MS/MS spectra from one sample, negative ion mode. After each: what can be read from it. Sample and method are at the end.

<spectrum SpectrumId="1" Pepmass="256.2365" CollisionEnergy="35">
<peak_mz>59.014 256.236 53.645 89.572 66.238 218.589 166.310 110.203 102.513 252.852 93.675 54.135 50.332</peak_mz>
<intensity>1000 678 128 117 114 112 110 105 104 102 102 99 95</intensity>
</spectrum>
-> Ion formula C16H31O2-; adduct and structure open. What was isolated is the M+1 isotope of that ion. Eluted at 490 s.

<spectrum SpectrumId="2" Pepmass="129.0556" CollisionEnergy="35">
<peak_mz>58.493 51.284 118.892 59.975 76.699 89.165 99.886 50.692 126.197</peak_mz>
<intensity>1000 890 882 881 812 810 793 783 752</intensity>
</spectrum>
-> Ion formula C6H9O3-; adduct and structure open. This scan alone may not settle the call. Some main peaks are unassigned, so the spectrum may be mixed. Eluted at 482 s.

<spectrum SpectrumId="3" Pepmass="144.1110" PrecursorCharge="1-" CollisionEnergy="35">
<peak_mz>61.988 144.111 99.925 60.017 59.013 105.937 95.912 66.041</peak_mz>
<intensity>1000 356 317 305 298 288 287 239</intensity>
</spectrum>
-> Ion formula C8H15O2-; adduct and structure open. What was isolated is the M+1 isotope of that ion. Eluted at 484 s.

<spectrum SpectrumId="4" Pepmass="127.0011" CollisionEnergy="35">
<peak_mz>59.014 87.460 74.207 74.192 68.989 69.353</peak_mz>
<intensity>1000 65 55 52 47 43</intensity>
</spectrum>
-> Ion formula probably C3H4NaO4-. This ion alone may not settle the call. Eluted at 484 s.
Annotated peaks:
59.014 C2H3O2- loss of CHNaO2

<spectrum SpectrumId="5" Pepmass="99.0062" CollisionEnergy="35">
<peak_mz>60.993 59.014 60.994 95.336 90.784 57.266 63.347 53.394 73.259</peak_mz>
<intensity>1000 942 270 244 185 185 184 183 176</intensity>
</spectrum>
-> Likely salt cluster ion: C2H4O3Na-. This scan alone may not settle the call. The spectrum may be mixed. Eluted at 487 s.

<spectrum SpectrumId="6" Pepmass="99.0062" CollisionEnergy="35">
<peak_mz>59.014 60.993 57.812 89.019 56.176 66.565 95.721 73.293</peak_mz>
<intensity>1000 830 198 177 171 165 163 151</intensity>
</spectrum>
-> Likely salt cluster ion: C2H4O3Na-. This scan alone may not settle the call. The spectrum may be mixed. Eluted at 493 s.

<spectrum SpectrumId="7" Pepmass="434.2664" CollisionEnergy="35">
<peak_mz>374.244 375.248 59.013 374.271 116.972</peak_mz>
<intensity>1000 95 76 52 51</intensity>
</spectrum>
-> C23H36N3O5-; most likely C21H33N3O3 as [M+CH3COO]-. No structure assigned. Likely class: Benzene and substituted derivatives. Eluted at 487 s.
Chance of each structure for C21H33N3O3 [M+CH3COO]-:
0.41 CC(C)(C)C(=O)Nc1cc(NC(=O)C(C)(C)C)cc(NC(=O)C(C)(C)C)c1
0.04 N-[3,5-bis(3-methylbutanoylamino)phenyl]-3-methylbutanamide, CC(C)CC(=O)Nc1cc(NC(=O)CC(C)C)cc(NC(=O)CC(C)C)c1
0.55 none of these
Annotated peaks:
374.244 C21H32N3O3- loss of C2H4O2
59.013 C2H3O2-

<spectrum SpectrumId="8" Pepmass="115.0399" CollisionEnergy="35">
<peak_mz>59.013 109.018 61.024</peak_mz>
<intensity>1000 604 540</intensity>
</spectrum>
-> Ion formula C5H7O3-; adduct and structure open. This scan alone may not settle the call. The spectrum may be mixed. Eluted at 493 s.

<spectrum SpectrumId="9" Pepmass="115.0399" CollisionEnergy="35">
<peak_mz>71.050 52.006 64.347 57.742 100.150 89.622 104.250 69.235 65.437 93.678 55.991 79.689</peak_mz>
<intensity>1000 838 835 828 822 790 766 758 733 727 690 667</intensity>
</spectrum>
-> Ion formula probably C5H7O3-. Some main peaks are unassigned, so the spectrum may be mixed. The spectrum may be mixed. Eluted at 487 s.

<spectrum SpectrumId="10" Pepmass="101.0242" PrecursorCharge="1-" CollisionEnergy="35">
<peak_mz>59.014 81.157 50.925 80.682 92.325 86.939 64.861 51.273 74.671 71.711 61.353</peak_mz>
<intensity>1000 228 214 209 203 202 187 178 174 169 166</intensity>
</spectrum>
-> Ion formula probably C4H5O3-. Some main peaks are unassigned, so the spectrum may be mixed. Eluted at 488 s.

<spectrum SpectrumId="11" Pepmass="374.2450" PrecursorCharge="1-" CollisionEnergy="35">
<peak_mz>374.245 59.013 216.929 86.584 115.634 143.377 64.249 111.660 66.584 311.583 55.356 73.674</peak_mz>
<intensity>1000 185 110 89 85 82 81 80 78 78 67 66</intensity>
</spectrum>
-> Ion formula probably C21H32N3O3-. This ion alone may not settle the call. Eluted at 485 s.

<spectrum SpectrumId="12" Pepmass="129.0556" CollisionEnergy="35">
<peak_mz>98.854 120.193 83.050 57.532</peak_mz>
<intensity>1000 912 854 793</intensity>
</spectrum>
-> Ion formula C6H9O3-; adduct and structure open. This scan alone may not settle the call. Some main peaks are unassigned, so the spectrum may be mixed. Eluted at 493 s.

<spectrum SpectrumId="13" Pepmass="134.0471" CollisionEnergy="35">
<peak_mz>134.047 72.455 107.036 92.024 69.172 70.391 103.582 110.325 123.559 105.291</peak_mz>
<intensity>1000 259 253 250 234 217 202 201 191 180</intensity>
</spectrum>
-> Ion formula C5H4N5-; adduct and structure open. This scan alone may not settle the call. Eluted at 493 s.

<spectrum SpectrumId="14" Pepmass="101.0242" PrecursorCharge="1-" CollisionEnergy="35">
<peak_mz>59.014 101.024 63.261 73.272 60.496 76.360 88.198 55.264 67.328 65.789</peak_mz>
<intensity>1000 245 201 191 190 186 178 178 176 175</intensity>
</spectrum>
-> Ion formula C4H5O3-; adduct and structure open. This scan alone may not settle the call. Some main peaks are unassigned, so the spectrum may be mixed. Eluted at 482 s.

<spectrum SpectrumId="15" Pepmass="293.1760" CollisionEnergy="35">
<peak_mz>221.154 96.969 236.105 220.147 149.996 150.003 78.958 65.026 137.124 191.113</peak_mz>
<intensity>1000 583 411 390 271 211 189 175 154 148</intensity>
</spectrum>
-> Ion formula C17H25O4-; adduct and structure open. This scan alone may not settle the call. Eluted at 490 s.
Annotated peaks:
236.105 C13H16O4-•
221.154 C14H21O2- loss of C3H4O2
220.147 C14H20O2-•

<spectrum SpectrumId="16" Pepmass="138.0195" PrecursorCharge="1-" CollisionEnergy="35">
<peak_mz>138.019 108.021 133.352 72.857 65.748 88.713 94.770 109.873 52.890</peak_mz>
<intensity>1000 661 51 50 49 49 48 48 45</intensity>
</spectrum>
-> Ion formula C6H4NO3-; adduct and structure open. This scan alone may not settle the call. Eluted at 484 s.

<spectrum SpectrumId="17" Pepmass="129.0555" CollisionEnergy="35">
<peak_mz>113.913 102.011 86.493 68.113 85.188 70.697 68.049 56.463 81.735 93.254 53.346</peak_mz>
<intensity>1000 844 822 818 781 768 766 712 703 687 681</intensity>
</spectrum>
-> Ion formula C6H9O3-; adduct and structure open. This scan alone may not settle the call. Some main peaks are unassigned, so the spectrum may be mixed. Eluted at 488 s.

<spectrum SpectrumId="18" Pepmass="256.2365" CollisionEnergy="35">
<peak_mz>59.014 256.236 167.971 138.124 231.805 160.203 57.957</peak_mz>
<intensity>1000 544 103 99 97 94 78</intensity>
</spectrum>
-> C16H31O2-; most likely C16H32O2 as [M-H]-. No structure assigned. What was isolated is the M+1 isotope of that ion. Eluted at 485 s.

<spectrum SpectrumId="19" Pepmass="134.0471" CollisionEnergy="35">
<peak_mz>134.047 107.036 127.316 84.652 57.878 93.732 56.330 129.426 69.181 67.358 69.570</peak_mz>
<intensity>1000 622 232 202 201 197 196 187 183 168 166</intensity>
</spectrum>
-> Ion formula C5H4N5-; adduct and structure open. This scan alone may not settle the call. Some main peaks are unassigned, so the spectrum may be mixed. Eluted at 482 s.

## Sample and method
Source: Vibrio cholerae
Acquired on: Thermo Fusion Orbitrap
Sample metadata: strain: N16961 background; method: hilic neg; material: bacterial cells; genotype: wild type; sample source: Bacterial origin
Data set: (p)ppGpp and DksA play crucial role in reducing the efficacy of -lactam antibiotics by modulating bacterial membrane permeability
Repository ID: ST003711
